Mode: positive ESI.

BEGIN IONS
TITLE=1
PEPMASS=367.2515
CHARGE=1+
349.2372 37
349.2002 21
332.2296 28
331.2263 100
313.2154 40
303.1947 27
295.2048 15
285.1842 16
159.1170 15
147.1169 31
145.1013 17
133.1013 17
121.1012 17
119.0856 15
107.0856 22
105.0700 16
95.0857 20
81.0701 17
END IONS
Low-mass fragments fit 147.1169 C11H15+, 107.0856 C8H11+, 95.0857 C7H11+. Retention time: 3.0 min.

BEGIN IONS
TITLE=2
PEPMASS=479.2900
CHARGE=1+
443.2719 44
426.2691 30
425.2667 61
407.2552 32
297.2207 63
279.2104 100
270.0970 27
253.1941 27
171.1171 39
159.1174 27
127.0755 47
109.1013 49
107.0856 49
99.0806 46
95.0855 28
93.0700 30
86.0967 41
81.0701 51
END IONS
Low-mass fragments fit 109.1013 C8H13+, 107.0856 C8H11+, 81.0701 C6H9+. Tentative formulas, best first: C29H39N2O4+ (score 0.37, explains 91%). Retention time: 3.0 min.

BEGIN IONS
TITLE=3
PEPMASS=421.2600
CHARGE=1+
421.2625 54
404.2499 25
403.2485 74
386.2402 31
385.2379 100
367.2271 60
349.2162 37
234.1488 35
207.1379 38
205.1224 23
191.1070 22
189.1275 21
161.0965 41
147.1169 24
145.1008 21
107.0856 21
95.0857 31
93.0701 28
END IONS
Mass differences fit H2O to 403.2485, 2 H2O to 385.2379, 3 H2O to 367.2271. Low-mass fragments fit 147.1169 C11H15+, 95.0857 C7H11+, 93.0701 C7H9+. Tentative formulas, best first: C25H33N4O2+ (score 0.34, explains 91%). Retention time: 3.0 min.

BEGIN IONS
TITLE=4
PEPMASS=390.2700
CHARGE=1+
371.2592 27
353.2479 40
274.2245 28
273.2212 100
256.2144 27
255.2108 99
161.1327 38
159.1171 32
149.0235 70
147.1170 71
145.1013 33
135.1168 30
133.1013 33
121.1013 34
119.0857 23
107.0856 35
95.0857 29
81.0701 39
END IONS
Tentative composition C24H37O4+. The selected precursor is its M+1 isotope peak. Estimated probability 0.53. Retention time: 3.0 min.

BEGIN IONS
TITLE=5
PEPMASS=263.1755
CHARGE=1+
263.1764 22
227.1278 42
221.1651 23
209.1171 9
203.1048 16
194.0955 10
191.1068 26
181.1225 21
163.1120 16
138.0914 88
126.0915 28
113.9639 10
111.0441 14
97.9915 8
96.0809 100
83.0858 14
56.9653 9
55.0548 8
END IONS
Mass differences fit C2H2O to 221.1651. Low-mass fragments fit 96.0809 C6H10N+, 83.0858 C6H11+, 55.0548 C4H7+. Retention time: 3.0 min.

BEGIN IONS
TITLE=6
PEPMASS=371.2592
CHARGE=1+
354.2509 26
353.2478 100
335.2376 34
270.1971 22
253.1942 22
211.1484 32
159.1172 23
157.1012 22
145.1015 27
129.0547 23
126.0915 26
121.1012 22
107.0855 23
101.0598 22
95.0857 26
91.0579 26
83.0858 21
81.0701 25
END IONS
Mass differences fit H2O to 353.2478, 2 H2O to 335.2376. Low-mass fragments fit 145.1015 C11H13+, 95.0857 C7H11+, 81.0701 C6H9+. Retention time: 3.0 min.

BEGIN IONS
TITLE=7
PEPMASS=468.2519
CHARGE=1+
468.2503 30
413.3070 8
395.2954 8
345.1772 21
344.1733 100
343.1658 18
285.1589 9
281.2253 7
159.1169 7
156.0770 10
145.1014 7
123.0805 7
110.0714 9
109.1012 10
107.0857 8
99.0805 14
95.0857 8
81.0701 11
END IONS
Low-mass fragments fit 109.1012 C8H13+, 95.0857 C7H11+, 81.0701 C6H9+. Retention time: 3.0 min.

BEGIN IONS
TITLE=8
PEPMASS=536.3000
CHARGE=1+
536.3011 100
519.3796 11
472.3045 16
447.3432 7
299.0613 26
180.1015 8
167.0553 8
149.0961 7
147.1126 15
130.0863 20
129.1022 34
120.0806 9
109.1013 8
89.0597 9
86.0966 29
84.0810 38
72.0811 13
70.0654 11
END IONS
Likely formula C27H47NO6S ([M+Na]+, ion C27H47NNaO6S+). Another ion of the same compound would help confirm this. Estimated probability 0.70. Retention time: 3.0 min.

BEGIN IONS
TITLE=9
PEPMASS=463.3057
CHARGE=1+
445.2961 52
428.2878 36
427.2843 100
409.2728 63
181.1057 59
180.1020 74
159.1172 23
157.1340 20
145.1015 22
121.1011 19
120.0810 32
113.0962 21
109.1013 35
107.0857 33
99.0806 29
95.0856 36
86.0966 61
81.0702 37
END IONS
Mass differences fit H2O to 445.2961, 2 H2O to 427.2843, 3 H2O to 409.2728. Low-mass fragments fit 95.0856 C7H11+, 86.0966 C5H12N+, 81.0702 C6H9+. Commonly read as 86.0966 (leucine or isoleucine immonium), though other structures fit. Retention time: 2.9 min.

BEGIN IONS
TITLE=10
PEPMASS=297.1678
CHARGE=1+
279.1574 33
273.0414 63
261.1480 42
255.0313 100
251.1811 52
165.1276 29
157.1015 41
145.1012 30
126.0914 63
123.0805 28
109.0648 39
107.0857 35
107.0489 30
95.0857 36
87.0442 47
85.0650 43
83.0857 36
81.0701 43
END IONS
Mass differences fit H2O to 279.1574, 2 H2O to 261.1480. Low-mass fragments fit 157.1015 C12H13+, 87.0442 C4H7O2+, 81.0701 C6H9+. Retention time: 2.9 min.

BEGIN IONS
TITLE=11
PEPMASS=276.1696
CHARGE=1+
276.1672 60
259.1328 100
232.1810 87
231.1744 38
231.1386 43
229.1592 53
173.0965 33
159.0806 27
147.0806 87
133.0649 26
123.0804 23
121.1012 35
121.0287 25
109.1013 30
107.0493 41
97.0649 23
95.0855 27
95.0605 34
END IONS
Mass differences fit CO2 to 232.1810. Low-mass fragments fit 109.1013 C8H13+, 95.0855 C7H11+, 95.0605 C5H7N2+. Tentative formulas, best first: C15H22N3O2+ (score 0.09, explains 94%). Retention time: 2.9 min.

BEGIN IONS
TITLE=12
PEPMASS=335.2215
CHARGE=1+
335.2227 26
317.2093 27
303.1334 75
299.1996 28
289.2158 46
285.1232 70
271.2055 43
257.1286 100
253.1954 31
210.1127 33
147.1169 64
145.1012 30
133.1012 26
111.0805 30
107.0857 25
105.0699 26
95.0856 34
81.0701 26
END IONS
Mass differences fit 2 H2O to 299.1996, CH2O2 to 289.2158, CH2O2 + H2O to 271.2055. Tentative composition C20H31O4+. Estimated probability 0.78. Retention time: 3.0 min.

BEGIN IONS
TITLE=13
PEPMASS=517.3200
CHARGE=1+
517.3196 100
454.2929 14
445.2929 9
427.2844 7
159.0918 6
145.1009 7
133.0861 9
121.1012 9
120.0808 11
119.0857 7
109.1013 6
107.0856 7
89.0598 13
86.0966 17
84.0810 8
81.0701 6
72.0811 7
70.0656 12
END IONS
Low-mass fragments fit 89.0598 C4H9O2+, 86.0966 C5H12N+, 70.0656 C4H8N+. Commonly read as 89.0598 (polyethylene glycol unit), 86.0966 (leucine or isoleucine immonium), 70.0656 (proline immonium), though other structures fit. Retention time: 3.0 min.

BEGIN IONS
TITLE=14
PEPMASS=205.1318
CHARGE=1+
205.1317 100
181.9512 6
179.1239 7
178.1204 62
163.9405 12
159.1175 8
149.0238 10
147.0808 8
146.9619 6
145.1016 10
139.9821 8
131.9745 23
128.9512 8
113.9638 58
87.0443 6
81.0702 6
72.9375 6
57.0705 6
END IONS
Mass differences fit HCN to 178.1204. Ion formula C10H18N2NaO+; adduct and structure open. This scan alone may not settle the call. Retention time: 2.9 min.

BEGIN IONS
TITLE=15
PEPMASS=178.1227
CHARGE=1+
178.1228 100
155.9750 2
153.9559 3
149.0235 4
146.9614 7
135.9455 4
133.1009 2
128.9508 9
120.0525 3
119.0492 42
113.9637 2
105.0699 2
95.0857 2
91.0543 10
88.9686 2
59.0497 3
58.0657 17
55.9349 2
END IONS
Mass differences fit C3H9N to 119.0492. [M]+ of C11H16NO; best candidate, uncertain: trimethyl(phenacyl)azanium, C[N+](C)(C)CC(=O)c1ccccc1. Estimated probability 0.61. Retention time: 3.0 min.
Candidates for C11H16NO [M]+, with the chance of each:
trimethyl(phenacyl)azanium, C[N+](C)(C)CC(=O)c1ccccc1 (61%)
none of these (39%)

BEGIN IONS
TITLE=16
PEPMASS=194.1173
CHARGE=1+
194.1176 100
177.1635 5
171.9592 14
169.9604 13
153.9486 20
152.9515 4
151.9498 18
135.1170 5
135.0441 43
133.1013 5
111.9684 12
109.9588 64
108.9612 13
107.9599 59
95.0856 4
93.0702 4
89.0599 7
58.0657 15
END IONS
Mass differences fit C3H9N to 135.0441. Likely formula C11H15NO2 ([M+H]+, ion C11H16NO2+). Some main peaks are unassigned, so the spectrum may be mixed. Retention time: 3.0 min.

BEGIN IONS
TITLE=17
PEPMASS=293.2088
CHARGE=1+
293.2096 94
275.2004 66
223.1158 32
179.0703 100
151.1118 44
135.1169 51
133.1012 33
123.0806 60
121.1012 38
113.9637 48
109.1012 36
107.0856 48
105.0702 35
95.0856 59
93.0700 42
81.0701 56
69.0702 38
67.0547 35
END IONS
Tentative composition C18H29O3+. Estimated probability 0.71. Retention time: 3.0 min.

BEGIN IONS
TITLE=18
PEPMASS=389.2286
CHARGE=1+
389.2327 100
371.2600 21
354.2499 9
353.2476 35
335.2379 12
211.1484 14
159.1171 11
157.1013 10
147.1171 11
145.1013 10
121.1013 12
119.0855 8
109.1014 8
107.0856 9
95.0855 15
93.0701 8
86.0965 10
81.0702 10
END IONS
Low-mass fragments fit 159.1171 C12H15+, 147.1171 C11H15+, 95.0855 C7H11+. Retention time: 2.9 min.

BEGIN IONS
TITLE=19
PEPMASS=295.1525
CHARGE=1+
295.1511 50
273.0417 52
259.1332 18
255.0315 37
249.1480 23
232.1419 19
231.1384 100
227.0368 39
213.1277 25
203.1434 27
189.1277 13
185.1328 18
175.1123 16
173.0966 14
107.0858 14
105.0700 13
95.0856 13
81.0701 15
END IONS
Mass differences fit CH2O2 to 249.1480. Tentative composition C16H23O5+. This scan alone may not settle the call. Estimated probability 0.84. Retention time: 3.0 min.

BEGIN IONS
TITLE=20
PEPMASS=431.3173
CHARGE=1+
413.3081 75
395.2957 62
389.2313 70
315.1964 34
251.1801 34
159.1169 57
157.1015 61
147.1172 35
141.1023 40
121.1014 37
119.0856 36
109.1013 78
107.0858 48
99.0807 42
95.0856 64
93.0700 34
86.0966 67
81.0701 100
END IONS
Mass differences fit H2O to 413.3081, 2 H2O to 395.2957. Low-mass fragments fit 109.1013 C8H13+, 86.0966 C5H12N+, 81.0701 C6H9+. Commonly read as 86.0966 (leucine or isoleucine immonium), though other structures fit. Retention time: 3.0 min.

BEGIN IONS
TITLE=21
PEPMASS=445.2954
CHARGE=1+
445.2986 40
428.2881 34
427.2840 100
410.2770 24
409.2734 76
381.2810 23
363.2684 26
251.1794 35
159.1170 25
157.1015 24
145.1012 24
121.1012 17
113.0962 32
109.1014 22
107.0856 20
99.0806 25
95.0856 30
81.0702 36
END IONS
Mass differences fit H2O to 427.2840, 2 H2O to 409.2734, CH2O2 + H2O to 381.2810. Low-mass fragments fit 159.1170 C12H15+, 95.0856 C7H11+, 81.0702 C6H9+. Retention time: 2.9 min.

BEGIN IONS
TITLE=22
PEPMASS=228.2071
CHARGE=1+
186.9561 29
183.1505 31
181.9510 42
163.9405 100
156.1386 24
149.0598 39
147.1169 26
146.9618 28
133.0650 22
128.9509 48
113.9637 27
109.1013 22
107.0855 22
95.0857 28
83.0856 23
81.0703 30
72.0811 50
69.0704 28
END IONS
Mass differences fit C2H7N to 183.1505. Tentative composition C12H26N3O+. This scan alone may not settle the call. Some main peaks are unassigned, so the spectrum may be mixed. Retention time: 2.9 min.

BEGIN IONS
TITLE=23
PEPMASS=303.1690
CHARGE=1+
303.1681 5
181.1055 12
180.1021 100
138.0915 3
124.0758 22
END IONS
Tentative composition C17H23N2O3+. Estimated probability 0.53. Retention time: 3.0 min.

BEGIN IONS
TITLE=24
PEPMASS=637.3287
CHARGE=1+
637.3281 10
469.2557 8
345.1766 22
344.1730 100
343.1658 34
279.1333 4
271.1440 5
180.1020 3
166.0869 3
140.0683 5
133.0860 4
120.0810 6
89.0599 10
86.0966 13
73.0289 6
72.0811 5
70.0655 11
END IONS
Low-mass fragments fit 89.0599 C4H9O2+, 86.0966 C5H12N+, 70.0655 C4H8N+. Retention time: 3.0 min.

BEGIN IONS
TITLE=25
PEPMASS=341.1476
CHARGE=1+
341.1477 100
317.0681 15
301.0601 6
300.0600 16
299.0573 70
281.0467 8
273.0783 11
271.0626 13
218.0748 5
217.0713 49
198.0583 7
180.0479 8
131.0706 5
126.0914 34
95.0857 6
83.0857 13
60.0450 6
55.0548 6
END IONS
Ion formula C17H22N2NaO4+; adduct and structure open. Another ion of the same compound would help confirm this. Retention time: 3.0 min.

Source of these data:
Organism: Rattus norvegicus
Acquired on: Q Exactive
Sample: material: feces
Dataset: ONR RatStudy
Keywords: Sleep Deprivation
Repository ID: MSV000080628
